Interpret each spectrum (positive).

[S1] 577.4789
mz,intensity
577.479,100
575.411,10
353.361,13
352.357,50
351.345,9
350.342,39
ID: Ranked ion formulas (unconfirmed): C31H65N2O7+, score 0.13. It comes off at 7.9 min.

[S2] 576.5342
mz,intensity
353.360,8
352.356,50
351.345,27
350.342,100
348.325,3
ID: Ranked ion formulas (unconfirmed): C37H70NO3+, score 0.62. If right, neutral C37H69NO3, [M+H]+. Under C37H70NO3+: fragment formulas: 352.356 C23H46NO+, 350.342 C23H44NO+. It comes off at 7.9 min.

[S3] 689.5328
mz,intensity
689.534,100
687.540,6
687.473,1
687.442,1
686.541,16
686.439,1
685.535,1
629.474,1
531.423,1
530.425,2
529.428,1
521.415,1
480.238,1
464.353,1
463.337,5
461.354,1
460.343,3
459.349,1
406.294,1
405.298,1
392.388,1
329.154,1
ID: Likely inorganic or metal-containing ion. It comes off at 7.9 min.

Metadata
Acquired on: maXis
Preparation in this study: Chemically synthesized acyl ester mixtures; LC-MS/MS on Bruker maXis HD Q-ToF, Kinetex polar C18 column, water/acetonitrile with 0.1% formic acid gradient, positive mode.
Run type: standard
Method: LC-MS/MS, maXis Q-ToF, positive mode
Material: synthetic acyl ester mixture with fatty acid C14:1
Dataset: Synthetic mixtures of acyl esters
MassIVE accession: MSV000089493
